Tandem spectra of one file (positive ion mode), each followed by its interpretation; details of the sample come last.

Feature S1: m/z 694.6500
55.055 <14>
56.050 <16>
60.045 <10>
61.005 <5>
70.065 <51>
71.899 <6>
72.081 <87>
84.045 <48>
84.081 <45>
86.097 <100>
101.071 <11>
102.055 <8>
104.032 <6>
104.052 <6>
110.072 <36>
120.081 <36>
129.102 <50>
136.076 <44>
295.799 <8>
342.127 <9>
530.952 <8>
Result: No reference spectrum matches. Formula candidates: C47H84NO2+ (score 0.84, explains 70%). Fragments with one fitting formula: 120.081 C8H10N+, 102.055 C4H8NO2+, 86.097 C5H12N+, 84.081 C5H10N+, 84.045 C4H6NO+, 72.081 C4H10N+, 70.065 C4H8N+, 60.045 C2H6NO+, 56.050 C3H6N+, 55.055 C4H7+. Often a marker: 120.081 (phenylalanine immonium), 86.097 (leucine or isoleucine immonium), 84.081 (lysine or pipecolate immonium); isomers are possible. RT 3.8 min.

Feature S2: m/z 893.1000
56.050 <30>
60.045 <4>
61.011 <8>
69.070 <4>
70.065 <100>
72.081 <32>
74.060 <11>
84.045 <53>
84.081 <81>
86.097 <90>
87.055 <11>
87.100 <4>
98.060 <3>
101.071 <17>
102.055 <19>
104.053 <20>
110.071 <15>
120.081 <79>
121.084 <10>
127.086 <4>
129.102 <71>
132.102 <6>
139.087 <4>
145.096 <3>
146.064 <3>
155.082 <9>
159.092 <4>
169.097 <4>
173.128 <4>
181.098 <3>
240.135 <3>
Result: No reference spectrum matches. No formula scored well. Fragments with one fitting formula: 120.081 C8H10N+, 102.055 C4H8NO2+, 101.071 C4H9N2O+, 87.055 C3H7N2O+, 86.097 C5H12N+, 84.081 C5H10N+, 84.045 C4H6NO+, 74.060 C3H8NO+, 72.081 C4H10N+, 70.065 C4H8N+, 56.050 C3H6N+. Often a marker: 120.081 (phenylalanine immonium), 86.097 (leucine or isoleucine immonium), 84.081 (lysine or pipecolate immonium); isomers are possible. RT 4.1 min.

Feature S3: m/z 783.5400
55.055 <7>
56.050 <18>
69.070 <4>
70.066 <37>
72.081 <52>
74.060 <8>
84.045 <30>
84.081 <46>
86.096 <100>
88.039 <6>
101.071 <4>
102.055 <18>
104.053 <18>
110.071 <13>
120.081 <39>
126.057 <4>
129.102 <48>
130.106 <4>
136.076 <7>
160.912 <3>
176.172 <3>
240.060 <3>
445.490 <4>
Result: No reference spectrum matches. No formula scored well. Fragments with one fitting formula: 136.076 C8H10NO+, 120.081 C8H10N+, 110.071 C5H8N3+, 102.055 C4H8NO2+, 88.039 C3H6NO2+, 86.096 C5H12N+, 84.081 C5H10N+, 84.045 C4H6NO+, 74.060 C3H8NO+, 72.081 C4H10N+, 70.066 C4H8N+, 56.050 C3H6N+, 55.055 C4H7+. Often a marker: 120.081 (phenylalanine immonium), 86.096 (leucine or isoleucine immonium), 84.081 (lysine or pipecolate immonium); isomers are possible. RT 4.2 min.

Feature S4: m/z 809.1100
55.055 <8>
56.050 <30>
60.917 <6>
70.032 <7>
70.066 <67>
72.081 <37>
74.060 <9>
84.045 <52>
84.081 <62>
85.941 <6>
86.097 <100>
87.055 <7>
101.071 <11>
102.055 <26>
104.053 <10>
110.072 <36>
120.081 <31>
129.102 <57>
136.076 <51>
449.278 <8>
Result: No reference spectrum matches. No formula scored well. Fragments with one fitting formula: 120.081 C8H10N+, 102.055 C4H8NO2+, 101.071 C4H9N2O+, 87.055 C3H7N2O+, 86.097 C5H12N+, 84.081 C5H10N+, 84.045 C4H6NO+, 74.060 C3H8NO+, 72.081 C4H10N+, 70.066 C4H8N+, 56.050 C3H6N+, 55.055 C4H7+. Often a marker: 120.081 (phenylalanine immonium), 86.097 (leucine or isoleucine immonium), 84.081 (lysine or pipecolate immonium); isomers are possible. RT 4.4 min.

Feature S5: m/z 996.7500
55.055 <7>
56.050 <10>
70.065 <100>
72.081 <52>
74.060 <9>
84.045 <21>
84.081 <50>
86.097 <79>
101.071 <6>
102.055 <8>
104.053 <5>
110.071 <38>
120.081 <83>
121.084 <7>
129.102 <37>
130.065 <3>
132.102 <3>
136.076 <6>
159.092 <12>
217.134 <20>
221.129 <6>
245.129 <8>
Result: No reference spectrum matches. No formula scored well. Fragments with one fitting formula: 159.092 C10H11N2+, 129.102 C6H13N2O+, 120.081 C8H10N+, 110.071 C5H8N3+, 102.055 C4H8NO2+, 101.071 C4H9N2O+, 86.097 C5H12N+, 84.081 C5H10N+, 84.045 C4H6NO+, 74.060 C3H8NO+, 72.081 C4H10N+, 70.065 C4H8N+, 56.050 C3H6N+, 55.055 C4H7+. Often a marker: 120.081 (phenylalanine immonium), 110.071 (histidine immonium), 86.097 (leucine or isoleucine immonium); isomers are possible. RT 4.5 min.

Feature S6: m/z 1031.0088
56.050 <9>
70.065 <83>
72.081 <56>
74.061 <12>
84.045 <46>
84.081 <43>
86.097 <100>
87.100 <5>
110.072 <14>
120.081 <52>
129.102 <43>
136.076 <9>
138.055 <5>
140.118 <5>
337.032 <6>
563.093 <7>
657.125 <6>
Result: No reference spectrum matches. No formula scored well. Fragments with one fitting formula: 140.118 C7H14N3+, 138.055 C7H8NO2+, 136.076 C8H10NO+, 129.102 C6H13N2O+, 120.081 C8H10N+, 86.097 C5H12N+, 84.081 C5H10N+, 84.045 C4H6NO+, 74.061 C3H8NO+, 72.081 C4H10N+, 70.065 C4H8N+, 56.050 C3H6N+. Often a marker: 120.081 (phenylalanine immonium), 86.097 (leucine or isoleucine immonium), 84.081 (lysine or pipecolate immonium); isomers are possible. RT 5.1 min.

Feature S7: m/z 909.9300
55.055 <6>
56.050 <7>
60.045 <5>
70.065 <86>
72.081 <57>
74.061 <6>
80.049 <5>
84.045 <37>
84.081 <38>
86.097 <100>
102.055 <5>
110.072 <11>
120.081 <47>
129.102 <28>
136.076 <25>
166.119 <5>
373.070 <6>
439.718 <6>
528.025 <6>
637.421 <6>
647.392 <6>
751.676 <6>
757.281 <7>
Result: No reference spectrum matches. No formula scored well. Fragments with one fitting formula: 136.076 C8H10NO+, 120.081 C8H10N+, 102.055 C4H8NO2+, 86.097 C5H12N+, 84.081 C5H10N+, 84.045 C4H6NO+, 74.061 C3H8NO+, 72.081 C4H10N+, 70.065 C4H8N+, 56.050 C3H6N+, 55.055 C4H7+. Often a marker: 136.076 (tyrosine immonium), 120.081 (phenylalanine immonium), 86.097 (leucine or isoleucine immonium); isomers are possible. RT 5.1 min.

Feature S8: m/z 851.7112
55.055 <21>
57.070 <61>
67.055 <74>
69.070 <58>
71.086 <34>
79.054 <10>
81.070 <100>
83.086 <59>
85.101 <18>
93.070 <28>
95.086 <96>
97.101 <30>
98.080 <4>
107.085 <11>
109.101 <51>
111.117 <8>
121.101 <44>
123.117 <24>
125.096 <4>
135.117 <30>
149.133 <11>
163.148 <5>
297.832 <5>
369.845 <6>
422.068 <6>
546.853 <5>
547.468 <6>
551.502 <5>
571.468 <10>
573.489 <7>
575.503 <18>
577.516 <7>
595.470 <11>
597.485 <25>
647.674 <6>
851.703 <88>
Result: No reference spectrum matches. No formula scored well. Fragments with one fitting formula: 149.133 C11H17+, 135.117 C10H15+, 123.117 C9H15+, 121.101 C9H13+, 111.117 C8H15+, 109.101 C8H13+, 107.085 C8H11+, 97.101 C7H13+, 95.086 C7H11+, 93.070 C7H9+, 85.101 C6H13+, 83.086 C6H11+, 81.070 C6H9+, 79.054 C6H7+, 71.086 C5H11+, 69.070 C5H9+, 67.055 C5H7+, 57.070 C4H9+, 55.055 C4H7+. RT 10.5 min.

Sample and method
Species: Mus musculus
Instrument: Q Exactive
Preparation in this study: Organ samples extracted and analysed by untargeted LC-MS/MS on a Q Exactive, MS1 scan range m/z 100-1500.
Sex: female
Material: brain
Title: ABX 3D Mouse Plates 22-28
Tags: 3DMouse
